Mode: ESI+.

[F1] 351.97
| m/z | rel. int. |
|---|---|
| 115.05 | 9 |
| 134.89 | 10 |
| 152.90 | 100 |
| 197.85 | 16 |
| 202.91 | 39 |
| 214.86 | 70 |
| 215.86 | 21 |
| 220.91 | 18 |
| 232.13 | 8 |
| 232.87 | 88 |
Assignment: Reads as inorganic or metal-containing ion. (p = 0.80). RT = 5.2 min

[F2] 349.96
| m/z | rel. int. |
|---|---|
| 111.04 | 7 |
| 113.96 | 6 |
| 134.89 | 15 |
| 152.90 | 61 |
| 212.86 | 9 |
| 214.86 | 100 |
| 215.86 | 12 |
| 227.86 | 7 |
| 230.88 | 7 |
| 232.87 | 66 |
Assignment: Reads as inorganic or metal-containing ion. (p = 0.80). RT = 5.2 min

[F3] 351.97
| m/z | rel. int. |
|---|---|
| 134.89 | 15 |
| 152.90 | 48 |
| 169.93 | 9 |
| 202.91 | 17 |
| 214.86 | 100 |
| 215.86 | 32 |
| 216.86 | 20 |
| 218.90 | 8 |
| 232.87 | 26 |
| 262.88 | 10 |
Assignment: Reads as inorganic or metal-containing ion. (p = 0.80). RT = 5.2 min

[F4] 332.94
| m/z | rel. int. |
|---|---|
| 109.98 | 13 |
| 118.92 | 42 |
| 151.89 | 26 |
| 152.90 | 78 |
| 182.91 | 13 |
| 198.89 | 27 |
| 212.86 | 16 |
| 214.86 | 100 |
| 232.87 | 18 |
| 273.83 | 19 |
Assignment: Reads as inorganic or metal-containing ion. (p = 0.65). RT = 5.2 min

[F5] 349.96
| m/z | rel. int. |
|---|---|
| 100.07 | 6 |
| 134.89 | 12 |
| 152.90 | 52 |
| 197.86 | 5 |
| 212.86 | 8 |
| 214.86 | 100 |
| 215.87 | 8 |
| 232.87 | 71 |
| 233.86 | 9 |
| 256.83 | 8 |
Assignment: Reads as inorganic or metal-containing ion. (p = 0.80). RT = 5.2 min

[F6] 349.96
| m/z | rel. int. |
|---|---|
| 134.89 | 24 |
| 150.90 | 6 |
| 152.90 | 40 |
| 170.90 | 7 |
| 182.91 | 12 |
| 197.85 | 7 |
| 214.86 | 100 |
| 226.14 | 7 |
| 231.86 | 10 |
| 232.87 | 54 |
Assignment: Reads as inorganic or metal-containing ion. (p = 0.80). RT = 5.3 min

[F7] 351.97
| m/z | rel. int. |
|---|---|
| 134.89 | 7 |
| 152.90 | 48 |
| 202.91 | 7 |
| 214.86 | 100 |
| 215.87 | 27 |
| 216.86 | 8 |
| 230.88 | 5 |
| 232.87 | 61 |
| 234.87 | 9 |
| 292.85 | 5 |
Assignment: Reads as inorganic or metal-containing ion. (p = 0.80). RT = 5.3 min

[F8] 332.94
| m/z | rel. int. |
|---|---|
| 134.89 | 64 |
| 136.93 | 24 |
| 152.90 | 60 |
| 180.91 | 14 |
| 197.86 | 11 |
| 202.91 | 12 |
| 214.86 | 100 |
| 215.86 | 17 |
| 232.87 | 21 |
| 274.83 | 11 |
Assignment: Reads as inorganic or metal-containing ion. (p = 0.65). RT = 5.3 min

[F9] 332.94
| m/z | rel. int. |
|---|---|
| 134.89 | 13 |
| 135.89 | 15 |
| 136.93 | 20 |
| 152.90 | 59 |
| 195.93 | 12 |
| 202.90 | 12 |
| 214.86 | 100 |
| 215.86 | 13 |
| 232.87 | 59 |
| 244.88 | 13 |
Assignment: Reads as inorganic or metal-containing ion. (p = 0.65). RT = 5.4 min

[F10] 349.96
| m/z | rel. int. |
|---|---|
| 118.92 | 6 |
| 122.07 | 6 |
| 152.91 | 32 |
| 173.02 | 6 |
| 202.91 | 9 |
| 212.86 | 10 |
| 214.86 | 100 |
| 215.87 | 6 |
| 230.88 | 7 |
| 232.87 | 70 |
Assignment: Reads as inorganic or metal-containing ion. (p = 0.80). RT = 5.4 min

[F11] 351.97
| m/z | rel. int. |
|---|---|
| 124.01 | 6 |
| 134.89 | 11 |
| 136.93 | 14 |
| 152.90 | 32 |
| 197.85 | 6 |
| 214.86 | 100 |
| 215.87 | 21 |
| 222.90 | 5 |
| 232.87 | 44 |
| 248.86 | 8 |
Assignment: Reads as inorganic or metal-containing ion. (p = 0.80). RT = 5.5 min

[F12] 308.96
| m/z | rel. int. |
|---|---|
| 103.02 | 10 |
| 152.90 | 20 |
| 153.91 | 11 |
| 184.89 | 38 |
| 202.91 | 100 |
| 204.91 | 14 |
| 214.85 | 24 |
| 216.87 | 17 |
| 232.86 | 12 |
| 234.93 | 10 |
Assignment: Reads as inorganic or metal-containing ion. (p = 0.65). RT = 5.5 min

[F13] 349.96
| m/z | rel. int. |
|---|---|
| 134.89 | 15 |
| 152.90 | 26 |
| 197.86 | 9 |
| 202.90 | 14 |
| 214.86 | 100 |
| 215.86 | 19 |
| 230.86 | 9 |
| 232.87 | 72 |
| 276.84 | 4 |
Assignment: Reads as inorganic or metal-containing ion. (p = 0.80). RT = 5.5 min

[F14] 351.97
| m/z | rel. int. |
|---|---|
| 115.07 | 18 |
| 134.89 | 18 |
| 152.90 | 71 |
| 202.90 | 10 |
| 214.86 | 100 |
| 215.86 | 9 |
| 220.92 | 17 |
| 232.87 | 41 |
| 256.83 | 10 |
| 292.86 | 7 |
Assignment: Reads as inorganic or metal-containing ion. (p = 0.80). RT = 5.5 min

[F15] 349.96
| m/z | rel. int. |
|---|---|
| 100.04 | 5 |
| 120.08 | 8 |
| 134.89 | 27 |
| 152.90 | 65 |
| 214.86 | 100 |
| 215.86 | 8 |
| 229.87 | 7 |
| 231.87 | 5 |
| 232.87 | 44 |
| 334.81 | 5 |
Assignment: Reads as inorganic or metal-containing ion. (p = 0.80). RT = 5.5 min

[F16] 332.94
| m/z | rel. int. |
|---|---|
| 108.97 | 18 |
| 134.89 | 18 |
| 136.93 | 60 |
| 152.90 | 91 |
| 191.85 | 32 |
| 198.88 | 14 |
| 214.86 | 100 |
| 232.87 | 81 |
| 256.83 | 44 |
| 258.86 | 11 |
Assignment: Reads as inorganic or metal-containing ion. (p = 0.65). RT = 5.6 min

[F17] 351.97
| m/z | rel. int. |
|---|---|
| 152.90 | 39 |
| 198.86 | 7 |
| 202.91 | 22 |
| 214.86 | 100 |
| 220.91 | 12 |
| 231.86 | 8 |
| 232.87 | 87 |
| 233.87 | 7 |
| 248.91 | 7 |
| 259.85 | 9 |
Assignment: Reads as inorganic or metal-containing ion. (p = 0.80). RT = 5.6 min

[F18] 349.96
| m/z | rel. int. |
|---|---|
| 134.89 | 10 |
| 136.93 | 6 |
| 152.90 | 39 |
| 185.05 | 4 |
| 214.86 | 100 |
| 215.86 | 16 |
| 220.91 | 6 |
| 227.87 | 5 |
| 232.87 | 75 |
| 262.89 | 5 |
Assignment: Reads as inorganic or metal-containing ion. (p = 0.80). RT = 5.7 min

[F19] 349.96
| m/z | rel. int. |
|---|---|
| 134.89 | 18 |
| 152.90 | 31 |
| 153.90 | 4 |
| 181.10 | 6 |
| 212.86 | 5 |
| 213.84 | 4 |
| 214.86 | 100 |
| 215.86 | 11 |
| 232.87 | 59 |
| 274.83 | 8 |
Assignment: Reads as inorganic or metal-containing ion. (p = 0.80). RT = 5.8 min

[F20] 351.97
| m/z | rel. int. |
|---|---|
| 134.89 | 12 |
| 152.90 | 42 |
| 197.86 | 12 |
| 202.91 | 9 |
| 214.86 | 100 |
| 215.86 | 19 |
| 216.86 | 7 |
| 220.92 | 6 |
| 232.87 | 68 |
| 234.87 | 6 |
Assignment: Reads as inorganic or metal-containing ion. (p = 0.80). RT = 5.8 min

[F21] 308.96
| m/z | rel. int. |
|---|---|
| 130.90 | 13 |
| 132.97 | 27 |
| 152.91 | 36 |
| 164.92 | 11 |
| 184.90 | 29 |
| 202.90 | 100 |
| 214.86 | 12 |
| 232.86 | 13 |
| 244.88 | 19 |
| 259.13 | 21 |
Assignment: Reads as inorganic or metal-containing ion. (p = 0.65). RT = 5.8 min

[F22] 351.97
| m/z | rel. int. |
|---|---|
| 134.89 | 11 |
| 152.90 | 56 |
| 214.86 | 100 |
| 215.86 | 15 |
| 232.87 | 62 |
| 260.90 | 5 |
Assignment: Reads as inorganic or metal-containing ion. (p = 0.80). RT = 5.8 min

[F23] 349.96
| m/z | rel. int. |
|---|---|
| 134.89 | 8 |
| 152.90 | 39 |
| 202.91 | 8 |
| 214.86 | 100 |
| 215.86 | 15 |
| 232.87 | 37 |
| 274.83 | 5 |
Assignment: Reads as inorganic or metal-containing ion. (p = 0.80). RT = 5.9 min

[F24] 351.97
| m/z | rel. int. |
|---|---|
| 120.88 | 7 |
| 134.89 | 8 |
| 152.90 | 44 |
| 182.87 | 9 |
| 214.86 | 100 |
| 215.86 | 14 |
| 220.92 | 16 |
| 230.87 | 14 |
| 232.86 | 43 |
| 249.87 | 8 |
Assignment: Reads as inorganic or metal-containing ion. (p = 0.80). RT = 5.9 min

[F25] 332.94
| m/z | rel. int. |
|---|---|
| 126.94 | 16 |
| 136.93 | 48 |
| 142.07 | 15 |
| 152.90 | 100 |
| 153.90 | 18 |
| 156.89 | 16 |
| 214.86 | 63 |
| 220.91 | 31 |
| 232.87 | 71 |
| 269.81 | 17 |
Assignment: Reads as inorganic or metal-containing ion. (p = 0.65). RT = 5.9 min

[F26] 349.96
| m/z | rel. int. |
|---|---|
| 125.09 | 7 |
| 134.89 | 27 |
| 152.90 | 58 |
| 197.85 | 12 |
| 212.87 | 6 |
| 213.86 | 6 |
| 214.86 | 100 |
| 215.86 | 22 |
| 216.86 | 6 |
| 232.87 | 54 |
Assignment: Reads as inorganic or metal-containing ion. (p = 0.80). RT = 6.0 min

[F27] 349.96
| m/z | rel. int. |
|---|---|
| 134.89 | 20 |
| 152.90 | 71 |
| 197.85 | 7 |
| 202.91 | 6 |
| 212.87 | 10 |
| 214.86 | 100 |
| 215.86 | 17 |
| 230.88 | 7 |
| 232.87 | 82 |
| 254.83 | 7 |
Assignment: Reads as inorganic or metal-containing ion. (p = 0.80). RT = 6.1 min

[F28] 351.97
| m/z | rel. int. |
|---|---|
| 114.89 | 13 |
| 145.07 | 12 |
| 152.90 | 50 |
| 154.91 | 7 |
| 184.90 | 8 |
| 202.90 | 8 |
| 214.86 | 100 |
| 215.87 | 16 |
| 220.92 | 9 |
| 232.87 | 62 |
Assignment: Reads as inorganic or metal-containing ion. (p = 0.80). RT = 6.1 min

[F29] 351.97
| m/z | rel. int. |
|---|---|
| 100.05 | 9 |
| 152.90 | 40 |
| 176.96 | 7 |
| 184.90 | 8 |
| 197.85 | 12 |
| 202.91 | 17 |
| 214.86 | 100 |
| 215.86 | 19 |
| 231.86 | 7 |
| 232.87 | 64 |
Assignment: Reads as inorganic or metal-containing ion. (p = 0.80). RT = 6.1 min

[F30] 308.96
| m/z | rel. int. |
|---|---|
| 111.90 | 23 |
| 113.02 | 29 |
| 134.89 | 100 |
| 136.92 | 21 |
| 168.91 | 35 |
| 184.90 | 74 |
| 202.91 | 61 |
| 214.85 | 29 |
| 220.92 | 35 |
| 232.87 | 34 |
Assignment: Reads as inorganic or metal-containing ion. (p = 0.65). RT = 6.2 min

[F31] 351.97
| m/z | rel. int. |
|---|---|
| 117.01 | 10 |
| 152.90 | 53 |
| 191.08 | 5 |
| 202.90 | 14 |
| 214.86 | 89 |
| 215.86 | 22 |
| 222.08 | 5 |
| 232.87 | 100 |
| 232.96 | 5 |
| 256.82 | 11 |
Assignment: Reads as inorganic or metal-containing ion. (p = 0.80). RT = 6.2 min

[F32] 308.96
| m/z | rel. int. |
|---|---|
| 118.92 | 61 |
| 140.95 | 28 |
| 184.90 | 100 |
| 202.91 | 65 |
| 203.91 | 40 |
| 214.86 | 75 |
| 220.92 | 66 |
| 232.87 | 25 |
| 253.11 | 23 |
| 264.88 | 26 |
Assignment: Reads as inorganic or metal-containing ion. (p = 0.65). RT = 6.3 min

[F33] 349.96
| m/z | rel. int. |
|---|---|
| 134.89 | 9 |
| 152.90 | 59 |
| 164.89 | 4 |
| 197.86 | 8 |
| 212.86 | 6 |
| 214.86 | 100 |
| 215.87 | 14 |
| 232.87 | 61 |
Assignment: Reads as inorganic or metal-containing ion. (p = 0.80). RT = 6.3 min

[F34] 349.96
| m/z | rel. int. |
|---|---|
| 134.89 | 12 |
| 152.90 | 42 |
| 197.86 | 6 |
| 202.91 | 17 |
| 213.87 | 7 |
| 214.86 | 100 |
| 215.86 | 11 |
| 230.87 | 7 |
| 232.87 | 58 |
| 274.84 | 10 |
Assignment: Reads as inorganic or metal-containing ion. (p = 0.80). RT = 6.4 min

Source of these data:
Species: Homo sapiens
Acquired on: 6530 QTOF
Run details: time: 0 h
Dataset: sildenafil human invitro metabolites as time
